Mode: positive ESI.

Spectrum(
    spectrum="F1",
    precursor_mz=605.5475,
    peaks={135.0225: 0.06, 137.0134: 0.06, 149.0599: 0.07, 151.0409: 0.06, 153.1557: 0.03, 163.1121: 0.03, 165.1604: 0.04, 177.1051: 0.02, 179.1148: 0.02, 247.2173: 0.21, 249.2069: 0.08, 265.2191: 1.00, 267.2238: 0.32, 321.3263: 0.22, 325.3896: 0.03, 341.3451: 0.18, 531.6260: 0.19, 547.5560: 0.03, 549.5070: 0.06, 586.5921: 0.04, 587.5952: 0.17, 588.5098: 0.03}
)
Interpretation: Composition C39H73O4+; not identified further. A better scan would help confirm this. Elutes at 54.7 min.

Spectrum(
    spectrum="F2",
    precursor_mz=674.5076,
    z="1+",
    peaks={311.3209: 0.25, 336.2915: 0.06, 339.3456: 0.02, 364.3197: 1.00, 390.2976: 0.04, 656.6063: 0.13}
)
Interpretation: Probably PE 32:0, C37H74NO8P, as [M+H-H2O]+. A better scan would help confirm this. Estimated probability 0.70. Elutes at 54.7 min.
Annotated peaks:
364.3197 = C23H42NO2+

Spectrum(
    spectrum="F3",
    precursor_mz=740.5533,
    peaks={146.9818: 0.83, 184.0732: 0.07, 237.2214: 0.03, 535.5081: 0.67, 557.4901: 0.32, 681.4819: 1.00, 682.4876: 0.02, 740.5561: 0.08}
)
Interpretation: A weak lead: PC O-32:1, C40H80NO7P, [M+Na]+. Estimated probability 0.55. Elutes at 54.7 min.
Annotated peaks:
740.5561 = C40H80NNaO7P+ precursor
681.4819 = C37H71NaO7P+ (C3H9N lost)
535.5081 = C35H67O3+
146.9818 = C2H5NaO4P+

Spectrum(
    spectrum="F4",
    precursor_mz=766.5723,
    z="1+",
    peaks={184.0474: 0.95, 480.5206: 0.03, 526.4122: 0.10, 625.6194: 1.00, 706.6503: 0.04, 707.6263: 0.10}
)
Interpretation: Best ion formula, uncertain: C44H81NO7P+. Much of the strong signal is not assigned to this ion. Elutes at 54.8 min.

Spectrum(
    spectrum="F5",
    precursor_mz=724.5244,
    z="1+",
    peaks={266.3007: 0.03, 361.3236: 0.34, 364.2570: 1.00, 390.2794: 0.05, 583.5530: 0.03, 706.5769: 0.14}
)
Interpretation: Composition C41H75NO7P+; not identified further. A better scan would help confirm this. Much of the strong signal is not assigned to this ion. Elutes at 54.9 min.

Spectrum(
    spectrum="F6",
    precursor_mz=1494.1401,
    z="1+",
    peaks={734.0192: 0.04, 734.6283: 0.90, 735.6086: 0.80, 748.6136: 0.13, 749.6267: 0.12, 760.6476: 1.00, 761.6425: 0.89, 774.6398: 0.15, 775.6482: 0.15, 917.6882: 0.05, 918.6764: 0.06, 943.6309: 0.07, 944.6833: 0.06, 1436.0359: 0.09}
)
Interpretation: Best ion formula, uncertain: C80H164N2NaO16P2+. Another ion of the same compound would help confirm this. Much of the strong signal is not assigned to this ion. Elutes at 55.0 min.

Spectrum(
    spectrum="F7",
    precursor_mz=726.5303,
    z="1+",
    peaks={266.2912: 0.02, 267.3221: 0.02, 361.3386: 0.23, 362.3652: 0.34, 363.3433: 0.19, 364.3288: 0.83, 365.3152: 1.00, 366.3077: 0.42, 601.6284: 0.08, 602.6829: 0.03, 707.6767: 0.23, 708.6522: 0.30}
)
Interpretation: Best ion formula, uncertain: C41H75NO7P+. The selected precursor is its M+2 isotope peak. Elutes at 55.2 min.

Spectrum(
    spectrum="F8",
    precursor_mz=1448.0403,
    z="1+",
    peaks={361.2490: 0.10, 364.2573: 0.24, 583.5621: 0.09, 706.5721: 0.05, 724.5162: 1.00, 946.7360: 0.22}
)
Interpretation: Composition C82H149N2O14P2+; not identified further. Another ion of the same compound would help confirm this. Much of the strong signal is not assigned to this ion. Elutes at 55.3 min.

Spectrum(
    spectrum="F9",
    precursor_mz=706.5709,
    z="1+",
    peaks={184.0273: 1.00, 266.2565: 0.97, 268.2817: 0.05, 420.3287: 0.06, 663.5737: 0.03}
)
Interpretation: Best ion formula, uncertain: C39H81NO7P+. A better scan would help confirm this. Estimated probability 0.70. Elutes at 55.4 min.
Annotated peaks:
184.0273 = C8H9O3P+•

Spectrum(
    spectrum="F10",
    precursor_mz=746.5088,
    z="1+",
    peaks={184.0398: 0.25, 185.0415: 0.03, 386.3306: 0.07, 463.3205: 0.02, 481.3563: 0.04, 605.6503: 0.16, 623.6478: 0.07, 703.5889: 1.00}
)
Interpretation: Best ion formula, uncertain: C43H73NO7P+. Much of the strong signal is not assigned to this ion. Elutes at 55.4 min.

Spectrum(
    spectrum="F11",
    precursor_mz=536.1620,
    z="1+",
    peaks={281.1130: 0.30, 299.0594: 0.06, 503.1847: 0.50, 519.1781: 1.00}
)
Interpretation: Likely siloxane background ion. A better scan would help confirm this. Estimated probability 0.93. Elutes at 55.5 min.

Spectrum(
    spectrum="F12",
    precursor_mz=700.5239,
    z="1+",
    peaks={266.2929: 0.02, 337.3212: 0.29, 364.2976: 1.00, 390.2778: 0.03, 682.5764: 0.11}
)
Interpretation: Composition C39H75NO7P+; not identified further. Class: Glycerophospholipids. A better scan would help confirm this. Estimated probability 0.97. Elutes at 55.5 min.
Annotated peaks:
364.2976 = C19H43NO3P+

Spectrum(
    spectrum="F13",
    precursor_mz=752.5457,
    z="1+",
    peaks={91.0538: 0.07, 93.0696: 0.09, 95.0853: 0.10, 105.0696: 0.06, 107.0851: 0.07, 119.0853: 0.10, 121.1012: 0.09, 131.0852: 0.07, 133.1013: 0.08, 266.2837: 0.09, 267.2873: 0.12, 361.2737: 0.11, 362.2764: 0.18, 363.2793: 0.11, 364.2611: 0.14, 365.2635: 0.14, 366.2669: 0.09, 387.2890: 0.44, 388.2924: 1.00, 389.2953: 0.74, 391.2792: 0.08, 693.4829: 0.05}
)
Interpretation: Small ions: 133.1013 C10H13+, 131.0852 C10H11+, 121.1012 C9H13+, 119.0853 C9H11+, 107.0851 C8H11+, 105.0696 C8H9+, 95.0853 C7H11+, 93.0696 C7H9+, 91.0538 C7H7+. Elutes at 55.5 min.

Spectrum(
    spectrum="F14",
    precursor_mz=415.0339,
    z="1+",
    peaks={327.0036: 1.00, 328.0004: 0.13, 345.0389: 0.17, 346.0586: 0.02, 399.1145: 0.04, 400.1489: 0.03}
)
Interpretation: Likely inorganic or metal-containing ion. A better scan would help confirm this. Estimated probability 0.78. Elutes at 55.6 min.

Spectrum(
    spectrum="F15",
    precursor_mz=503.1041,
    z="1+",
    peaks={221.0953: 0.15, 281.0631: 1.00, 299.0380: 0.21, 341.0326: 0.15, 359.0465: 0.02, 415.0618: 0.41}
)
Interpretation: Likely siloxane background ion. A better scan would help confirm this. Estimated probability 0.93. Elutes at 55.6 min.

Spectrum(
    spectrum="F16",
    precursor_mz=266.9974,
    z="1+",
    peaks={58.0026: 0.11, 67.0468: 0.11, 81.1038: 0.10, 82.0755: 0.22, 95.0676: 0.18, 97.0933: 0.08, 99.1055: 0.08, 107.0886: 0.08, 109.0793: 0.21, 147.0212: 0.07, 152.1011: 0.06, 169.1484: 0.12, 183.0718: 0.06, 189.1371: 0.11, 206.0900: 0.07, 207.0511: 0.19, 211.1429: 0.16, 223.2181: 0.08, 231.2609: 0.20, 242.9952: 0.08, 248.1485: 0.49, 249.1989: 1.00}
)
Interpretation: Likely inorganic or metal-containing ion. A better scan would help confirm this. Estimated probability 0.78. Elutes at 55.7 min.

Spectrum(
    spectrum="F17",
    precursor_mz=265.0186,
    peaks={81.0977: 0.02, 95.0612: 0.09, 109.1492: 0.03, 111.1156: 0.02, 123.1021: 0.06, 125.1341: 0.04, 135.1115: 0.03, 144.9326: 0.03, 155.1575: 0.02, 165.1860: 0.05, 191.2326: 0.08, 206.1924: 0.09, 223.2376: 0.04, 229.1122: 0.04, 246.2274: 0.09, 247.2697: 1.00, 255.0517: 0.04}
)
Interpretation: Likely inorganic or metal-containing ion. A better scan would help confirm this. Estimated probability 0.78. Elutes at 55.7 min.

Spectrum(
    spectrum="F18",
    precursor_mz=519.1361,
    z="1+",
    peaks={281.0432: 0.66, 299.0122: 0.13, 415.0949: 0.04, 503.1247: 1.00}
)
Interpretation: Likely siloxane background ion. A better scan would help confirm this. Estimated probability 0.93. Elutes at 55.7 min.

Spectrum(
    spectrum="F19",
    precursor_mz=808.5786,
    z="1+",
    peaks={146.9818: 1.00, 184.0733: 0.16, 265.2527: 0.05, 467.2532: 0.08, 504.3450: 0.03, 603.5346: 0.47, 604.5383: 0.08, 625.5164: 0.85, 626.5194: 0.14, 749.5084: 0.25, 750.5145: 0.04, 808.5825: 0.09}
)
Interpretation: Composition C44H84NNaO8P+; not identified further. Class: Glycerophospholipids. Estimated probability 0.95. Elutes at 55.8 min.
Annotated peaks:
808.5825 = C44H84NNaO8P+ precursor
749.5084 = C41H75NaO8P+ (C3H9N lost)
603.5346 = C39H71O4+
467.2532 = C23H41NaO6P+
265.2527 = C18H33O+
146.9818 = C2H5NaO4P+

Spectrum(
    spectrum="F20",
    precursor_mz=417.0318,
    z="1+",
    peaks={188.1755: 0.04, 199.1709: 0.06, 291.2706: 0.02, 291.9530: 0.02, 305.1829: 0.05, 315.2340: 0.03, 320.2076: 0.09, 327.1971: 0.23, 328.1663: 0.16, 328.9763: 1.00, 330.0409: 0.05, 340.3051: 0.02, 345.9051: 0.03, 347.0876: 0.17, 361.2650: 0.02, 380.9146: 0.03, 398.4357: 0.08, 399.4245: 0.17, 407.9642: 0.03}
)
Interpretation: Likely inorganic or metal-containing ion. A better scan would help confirm this. Estimated probability 0.78. Elutes at 55.8 min.

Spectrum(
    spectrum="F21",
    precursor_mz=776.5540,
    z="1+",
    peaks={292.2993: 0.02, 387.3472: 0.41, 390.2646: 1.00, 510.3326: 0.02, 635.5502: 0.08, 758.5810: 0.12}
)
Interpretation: Best ion formula, uncertain: C45H79NO7P+. A better scan would help confirm this. Estimated probability 0.83. Elutes at 55.8 min.
Annotated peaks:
635.5502 = C40H76O3P+
390.2646 = C23H36NO4+
387.3472 = C23H47O4+

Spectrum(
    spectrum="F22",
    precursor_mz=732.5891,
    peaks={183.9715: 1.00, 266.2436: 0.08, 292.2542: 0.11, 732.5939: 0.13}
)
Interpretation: Best ion formula, uncertain: C41H83NO7P+. A better scan would help confirm this. Much of the strong signal is not assigned to this ion. Elutes at 55.8 min.

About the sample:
Organism or sample type: Homo sapiens
Mass spectrometer: LTQ Orbitrap Velos
Sample: treatment: icMERS-CoV infection; material: Calu-3 2B4 cells; time: 7 hours; method: lipidomics, positive mode
Project: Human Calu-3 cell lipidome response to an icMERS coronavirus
